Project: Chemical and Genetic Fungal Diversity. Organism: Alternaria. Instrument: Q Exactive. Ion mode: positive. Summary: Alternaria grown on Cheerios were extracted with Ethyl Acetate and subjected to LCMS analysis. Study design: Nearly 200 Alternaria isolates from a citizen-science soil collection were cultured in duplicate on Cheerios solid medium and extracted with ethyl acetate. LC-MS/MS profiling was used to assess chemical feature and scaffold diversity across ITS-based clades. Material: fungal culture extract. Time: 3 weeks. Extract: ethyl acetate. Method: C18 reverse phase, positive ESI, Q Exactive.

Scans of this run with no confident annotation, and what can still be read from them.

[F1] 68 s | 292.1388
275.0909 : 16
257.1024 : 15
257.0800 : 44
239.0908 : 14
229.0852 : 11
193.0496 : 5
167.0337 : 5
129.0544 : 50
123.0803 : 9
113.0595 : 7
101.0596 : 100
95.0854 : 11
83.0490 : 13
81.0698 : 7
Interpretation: Ion C12H22NO7+, likely [M+NH4]+ of C12H18O7; structure open. Confidence 0.88.
Annotated peaks: 257.1024 = C12H17O6+ loss of H2O + NH3; 239.0908 = C12H15O5+ loss of 2 H2O + NH3; 193.0496 = C10H9O4+ loss of C2H13NO3; 129.0544 = C6H9O3+; 123.0803 = C8H11O+; 113.0595 = C6H9O2+; 101.0596 = C5H9O2+; 95.0854 = C7H11+; 83.0490 = C5H7O+; 81.0698 = C6H9+

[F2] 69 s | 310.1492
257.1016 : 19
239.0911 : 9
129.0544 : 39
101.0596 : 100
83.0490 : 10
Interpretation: Ion C12H24NO8+, likely [M+NH4]+ of C12H20O8; structure open. Confidence 0.81.
Annotated peaks: 257.1016 = C12H17O6+ loss of 2 H2O + NH3; 239.0911 = C12H15O5+ loss of H9NO3; 129.0544 = C6H9O3+; 101.0596 = C5H9O2+; 83.0490 = C5H7O+

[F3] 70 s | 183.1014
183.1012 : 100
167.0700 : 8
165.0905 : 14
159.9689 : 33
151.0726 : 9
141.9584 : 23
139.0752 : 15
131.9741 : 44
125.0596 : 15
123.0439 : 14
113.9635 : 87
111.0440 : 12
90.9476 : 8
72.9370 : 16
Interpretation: Ion C10H15O3+, likely [M+H]+ of C10H14O3; structure open. Much of the strong signal is not assigned to this ion.

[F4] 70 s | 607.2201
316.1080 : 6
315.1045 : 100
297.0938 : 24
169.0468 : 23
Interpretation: Ion formula probably C24H40NaO16+. Confidence 0.83.
Annotated peaks: 315.1045 = C12H20NaO8+; 297.0938 = C12H18NaO7+; 169.0468 = C6H10NaO4+

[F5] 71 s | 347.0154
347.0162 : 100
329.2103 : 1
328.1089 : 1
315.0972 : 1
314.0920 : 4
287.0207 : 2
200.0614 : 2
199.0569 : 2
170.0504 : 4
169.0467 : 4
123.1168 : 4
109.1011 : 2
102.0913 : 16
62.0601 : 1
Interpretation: Low-mass fragments fit 123.1168 C9H15+, 109.1011 C8H13+, 102.0913 C5H12NO+, 62.0601 C2H8NO+.

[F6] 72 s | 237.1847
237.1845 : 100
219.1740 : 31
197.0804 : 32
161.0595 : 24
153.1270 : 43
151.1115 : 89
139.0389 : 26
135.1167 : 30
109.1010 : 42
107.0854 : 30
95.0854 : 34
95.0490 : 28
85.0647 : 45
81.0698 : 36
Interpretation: Ion C15H25O2+, likely [M+H]+ of C15H24O2; structure open. Confidence 0.70.
Annotated peaks: 237.1845 = C15H25O2+ (precursor); 219.1740 = C15H23O+ loss of H2O; 153.1270 = C10H17O+ loss of C5H8O; 151.1115 = C10H15O+ loss of C5H10O; 135.1167 = C10H15+; 109.1010 = C8H13+; 107.0854 = C8H11+; 95.0854 = C7H11+; 95.0490 = C6H7O+; 85.0647 = C5H9O+; 81.0698 = C6H9+

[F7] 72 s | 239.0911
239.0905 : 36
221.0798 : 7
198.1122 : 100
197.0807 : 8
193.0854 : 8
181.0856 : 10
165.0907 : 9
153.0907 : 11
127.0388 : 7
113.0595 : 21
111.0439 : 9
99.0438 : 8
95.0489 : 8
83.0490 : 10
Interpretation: Ion C12H15O5+, likely [M+H]+ of C12H14O5; structure open. Much of the strong signal is not assigned to this ion.

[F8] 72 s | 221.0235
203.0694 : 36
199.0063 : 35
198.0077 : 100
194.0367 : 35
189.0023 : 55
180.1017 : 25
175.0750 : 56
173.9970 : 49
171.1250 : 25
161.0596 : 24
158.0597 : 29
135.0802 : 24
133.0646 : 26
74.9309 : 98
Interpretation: Likely calcium adduct ion: CaC5H12N3O2Cl+. Confidence 0.56.

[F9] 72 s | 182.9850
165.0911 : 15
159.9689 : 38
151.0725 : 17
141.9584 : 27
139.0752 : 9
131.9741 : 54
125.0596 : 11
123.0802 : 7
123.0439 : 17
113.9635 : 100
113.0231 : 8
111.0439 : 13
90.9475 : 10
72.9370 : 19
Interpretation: Likely iron adduct ion: FeC5H7N2O2+. A better scan would help confirm this. Confidence 0.92.

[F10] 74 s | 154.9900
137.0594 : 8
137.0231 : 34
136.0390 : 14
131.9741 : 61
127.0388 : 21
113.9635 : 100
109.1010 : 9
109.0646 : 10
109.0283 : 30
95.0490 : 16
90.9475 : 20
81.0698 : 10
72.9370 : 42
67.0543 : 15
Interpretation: Likely iron adduct ion: FeC4H7N2O+. Confidence 0.94.

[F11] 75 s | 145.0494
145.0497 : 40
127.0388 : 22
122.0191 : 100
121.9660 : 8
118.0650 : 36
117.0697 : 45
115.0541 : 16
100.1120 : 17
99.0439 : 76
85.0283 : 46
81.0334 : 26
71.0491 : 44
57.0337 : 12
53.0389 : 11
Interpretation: The ion is C6H9O4+. Confidence 1.00.
Annotated peaks: 145.0497 = C6H9O4+ (precursor); 127.0388 = C6H7O3+ loss of H2O; 99.0439 = C5H7O2+ loss of CH2O2; 85.0283 = C4H5O2+ loss of C2H4O2; 81.0334 = C5H5O+ loss of CH2O2 + H2O; 71.0491 = C4H7O+ loss of C2H2O3; 57.0337 = C3H5O+ loss of C3H4O3; 53.0389 = C4H5+ loss of C2H4O4

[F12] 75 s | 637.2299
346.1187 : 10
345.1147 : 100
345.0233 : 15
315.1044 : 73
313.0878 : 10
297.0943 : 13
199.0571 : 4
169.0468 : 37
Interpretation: Unknown.

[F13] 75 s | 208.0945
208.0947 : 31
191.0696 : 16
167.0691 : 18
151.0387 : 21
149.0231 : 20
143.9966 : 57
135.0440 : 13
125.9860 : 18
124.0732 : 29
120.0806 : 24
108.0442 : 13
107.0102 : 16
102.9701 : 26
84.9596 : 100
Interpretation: Ion formula probably C9H15NNaO3+. This ion alone may not settle the call.

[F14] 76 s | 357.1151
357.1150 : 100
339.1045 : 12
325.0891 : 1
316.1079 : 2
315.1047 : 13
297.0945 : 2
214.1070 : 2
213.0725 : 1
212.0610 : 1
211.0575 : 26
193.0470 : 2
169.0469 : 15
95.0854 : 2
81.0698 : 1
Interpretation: Ion C14H22NaO9+, likely [M+Na]+ of C14H22O9; structure open. Confidence 0.77.
Annotated peaks: 357.1150 = C14H22NaO9+ (precursor); 339.1045 = C14H20NaO8+ loss of H2O; 325.0891 = C13H18NaO8+ loss of CH4O; 315.1047 = C12H20NaO8+ loss of C2H2O; 297.0945 = C12H18NaO7+ loss of C2H4O2; 213.0725 = C8H14NaO5+; 211.0575 = C8H12NaO5+; 193.0470 = C8H10NaO4+; 169.0469 = C6H10NaO4+; 95.0854 = C7H11+; 81.0698 = C6H9+

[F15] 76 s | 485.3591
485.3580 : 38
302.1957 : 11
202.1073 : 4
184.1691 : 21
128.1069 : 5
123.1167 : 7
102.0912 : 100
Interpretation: [M+H]+ of C26H48N2O6, probably CC1(C)CC(OC(=O)CCC(=O)OC2CC(C)(C)N(CCO)C(C)(C)C2)CC(C)(C)N1CCO. Confidence 0.72.
Candidates for C26H48N2O6 [M+H]+, with the chance of each: 72% CC1(C)CC(OC(=O)CCC(=O)OC2CC(C)(C)N(CCO)C(C)(C)C2)CC(C)(C)N1CCO; 4% CCON1C(C)(C)CC(OC(=O)CCC(=O)OC2CC(C)(C)N(OCC)C(C)(C)C2)CC1(C)C; 24% none of these
Annotated peaks: 485.3580 = C26H49N2O6+ (precursor); 302.1957 = C15H28NO5+ (piece *OC(=O)CCC(=O)OC1CC(C)(C)N(CCO)C(C)(C)C1); 202.1073 = C9H16NO4+; 184.1691 = C11H22NO+ (piece *C1CC(C)(C)N(CCO)C(C)(C)C1); 128.1069 = C7H14NO+; 123.1167 = C9H15+; 102.0912 = C5H12NO+

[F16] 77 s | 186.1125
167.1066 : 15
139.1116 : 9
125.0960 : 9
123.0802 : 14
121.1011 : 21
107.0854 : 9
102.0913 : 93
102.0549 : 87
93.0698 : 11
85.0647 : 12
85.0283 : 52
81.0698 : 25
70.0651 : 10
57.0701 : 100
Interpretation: Ion C9H16NO3+, likely [M+H]+ of C9H15NO3; structure open. Confidence 0.82.
Candidates for C9H15NO3 [M+H]+, with the chance of each: 7% CC(=O)CC(=O)NC(=O)CC(C)C (in silico); 6% 2-methyl-N-(3-oxobutanoyl)butanamide, CCC(C)C(=O)NC(=O)CC(C)=O; 4% N-(3-oxobutanoyl)pentanamide, CCCCC(=O)NC(=O)CC(C)=O; 83% none of these
Annotated peaks: 125.0960 = C8H13O+ loss of CH3NO2; 123.0802 = C8H11O+ loss of CH5NO2; 107.0854 = C8H11+ loss of CH5NO3; 102.0913 = C5H12NO+ loss of C4H4O2; 102.0549 = C4H8NO2+ loss of C5H8O; 93.0698 = C7H9+ loss of C2H7NO3; 85.0647 = C5H9O+; 85.0283 = C4H5O2+; 81.0698 = C6H9+; 70.0651 = C4H8N+; 57.0701 = C4H9+

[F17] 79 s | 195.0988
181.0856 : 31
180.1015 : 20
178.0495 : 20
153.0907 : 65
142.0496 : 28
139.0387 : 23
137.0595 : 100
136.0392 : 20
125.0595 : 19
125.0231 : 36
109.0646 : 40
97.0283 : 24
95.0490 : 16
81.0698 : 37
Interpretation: Ion C9H16NaO3+, likely [M+Na]+ of C9H16O3; structure open.

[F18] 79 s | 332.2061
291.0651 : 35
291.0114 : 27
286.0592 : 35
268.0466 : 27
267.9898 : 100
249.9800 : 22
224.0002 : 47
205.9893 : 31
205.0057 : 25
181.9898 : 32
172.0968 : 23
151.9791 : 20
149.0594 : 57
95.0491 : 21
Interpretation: Ion formula probably C16H30NO6+. A better scan would help confirm this. Much of the strong signal is not assigned to this ion.

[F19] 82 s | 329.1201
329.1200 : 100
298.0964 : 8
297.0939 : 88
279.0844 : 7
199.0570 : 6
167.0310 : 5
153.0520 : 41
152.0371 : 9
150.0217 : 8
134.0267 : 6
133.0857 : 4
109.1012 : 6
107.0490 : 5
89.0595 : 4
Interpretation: Ion formula probably C13H22NaO8+. Confidence 0.78.
Annotated peaks: 329.1200 = C13H22NaO8+ (precursor); 297.0939 = C12H18NaO7+ loss of CH4O; 199.0570 = C7H12NaO5+; 167.0310 = C6H8NaO4+; 153.0520 = C6H10NaO3+; 133.0857 = C6H13O3+; 109.1012 = C8H13+; 107.0490 = C7H7O+; 89.0595 = C4H9O2+

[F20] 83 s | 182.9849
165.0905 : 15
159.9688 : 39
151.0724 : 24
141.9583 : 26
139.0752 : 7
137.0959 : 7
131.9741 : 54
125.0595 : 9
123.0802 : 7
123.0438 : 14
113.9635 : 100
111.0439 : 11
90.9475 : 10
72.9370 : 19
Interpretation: Likely iron adduct ion: FeC5H7N2O2+. A better scan would help confirm this. Confidence 0.92.

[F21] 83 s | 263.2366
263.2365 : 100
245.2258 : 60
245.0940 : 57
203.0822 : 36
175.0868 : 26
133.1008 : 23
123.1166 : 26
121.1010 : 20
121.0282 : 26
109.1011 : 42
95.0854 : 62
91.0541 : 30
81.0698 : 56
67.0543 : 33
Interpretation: Losses from the precursor: H2O to 245.2258. Low-mass fragments fit 133.1008 C10H13+, 123.1166 C9H15+, 109.1011 C8H13+, 95.0854 C7H11+, 91.0541 C7H7+, 81.0698 C6H9+, 67.0543 C5H7+.

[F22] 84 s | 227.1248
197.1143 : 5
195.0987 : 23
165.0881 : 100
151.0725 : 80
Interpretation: Losses from the precursor: CH4O to 195.0987. Candidate ion formulas, none certain: C10H20NaO4+ (score 0.13, explains 82%).

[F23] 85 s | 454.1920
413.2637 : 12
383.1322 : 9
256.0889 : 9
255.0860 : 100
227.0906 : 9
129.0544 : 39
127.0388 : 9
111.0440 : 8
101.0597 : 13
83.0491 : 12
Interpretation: Ion C18H32NO12+, likely [M+NH4]+ of C18H28O12; structure open. Much of the strong signal is not assigned to this ion.

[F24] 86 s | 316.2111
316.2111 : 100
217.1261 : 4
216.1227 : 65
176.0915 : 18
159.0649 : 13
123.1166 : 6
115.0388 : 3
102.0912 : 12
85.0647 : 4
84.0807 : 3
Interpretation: [M+H]+ of C16H29NO5; best candidate, uncertain: COC(=O)CCC(=O)OCCN1C(C)(C)CC(O)CC1(C)C. Confidence 0.65.
Candidates for C16H29NO5 [M+H]+, with the chance of each: 65% COC(=O)CCC(=O)OCCN1C(C)(C)CC(O)CC1(C)C; 6% C=C(CC(=O)OC)OOCCN1C(C)(C)CC(O)CC1(C)C; 3% COC(=O)CCC(=O)OCCN1C(C)(C)CCC(O)C1(C)C; 26% none of these
Annotated peaks: 316.2111 = C16H30NO5+ (precursor); 216.1227 = C10H18NO4+; 176.0915 = C7H14NO4+; 159.0649 = C7H11O4+; 123.1166 = C9H15+; 115.0388 = C5H7O3+; 102.0912 = C5H12NO+; 85.0647 = C5H9O+; 84.0807 = C5H10N+

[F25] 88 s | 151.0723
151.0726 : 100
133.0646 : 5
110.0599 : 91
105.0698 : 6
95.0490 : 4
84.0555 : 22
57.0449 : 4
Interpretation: Low-mass fragments fit 110.0599 C6H8NO+, 84.0555 C3H6N3+.

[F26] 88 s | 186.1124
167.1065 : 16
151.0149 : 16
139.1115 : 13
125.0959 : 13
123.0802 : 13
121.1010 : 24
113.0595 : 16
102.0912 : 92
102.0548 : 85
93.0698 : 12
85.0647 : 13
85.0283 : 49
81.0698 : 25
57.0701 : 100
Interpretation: Ion C9H16NO3+, likely [M+H]+ of C9H15NO3; structure open. Confidence 0.81.
Candidates for C9H15NO3 [M+H]+, with the chance of each: 7% CC(=O)CC(=O)NC(=O)CC(C)C (in silico); 6% 2-methyl-N-(3-oxobutanoyl)butanamide, CCC(C)C(=O)NC(=O)CC(C)=O; 4% N-(3-oxobutanoyl)pentanamide, CCCCC(=O)NC(=O)CC(C)=O; 83% none of these
Annotated peaks: 125.0959 = C8H13O+ loss of CH3NO2; 123.0802 = C8H11O+ loss of CH5NO2; 113.0595 = C6H9O2+ loss of C3H7NO; 102.0912 = C5H12NO+ loss of C4H4O2; 102.0548 = C4H8NO2+ loss of C5H8O; 93.0698 = C7H9+ loss of C2H7NO3; 85.0647 = C5H9O+; 85.0283 = C4H5O2+; 81.0698 = C6H9+; 57.0701 = C4H9+

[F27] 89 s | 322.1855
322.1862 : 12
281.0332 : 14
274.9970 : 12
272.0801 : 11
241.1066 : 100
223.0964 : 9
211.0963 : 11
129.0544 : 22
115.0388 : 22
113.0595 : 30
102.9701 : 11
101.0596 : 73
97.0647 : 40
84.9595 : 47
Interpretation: Ion formula probably C14H28NO7+. This ion alone may not settle the call. Confidence 0.84.
Annotated peaks: 322.1862 = C14H28NO7+ (precursor); 241.1066 = C12H17O5+ loss of C2H11NO2; 223.0964 = C12H15O4+ loss of C2H13NO3; 211.0963 = C11H15O4+; 129.0544 = C6H9O3+; 115.0388 = C5H7O3+; 113.0595 = C6H9O2+; 101.0596 = C5H9O2+; 97.0647 = C6H9O+

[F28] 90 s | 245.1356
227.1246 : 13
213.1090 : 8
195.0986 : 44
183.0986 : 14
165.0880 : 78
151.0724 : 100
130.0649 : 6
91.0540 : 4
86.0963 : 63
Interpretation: Ion formula probably C8H17N6O3+. Confidence 0.56.
Annotated peaks: 227.1246 = C8H15N6O2+ loss of H2O; 213.1090 = C7H13N6O2+ loss of CH4O; 195.0986 = C7H11N6O+ loss of CH6O2; 183.0986 = C6H11N6O+ loss of C2H6O2; 165.0880 = C6H9N6+ loss of C2H8O3; 86.0963 = C5H12N+

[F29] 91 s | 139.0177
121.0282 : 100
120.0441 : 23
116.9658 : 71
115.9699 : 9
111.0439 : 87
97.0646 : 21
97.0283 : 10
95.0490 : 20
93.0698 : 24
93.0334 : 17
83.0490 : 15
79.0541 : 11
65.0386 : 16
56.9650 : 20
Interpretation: Low-mass fragments fit 65.0386 C5H5+.
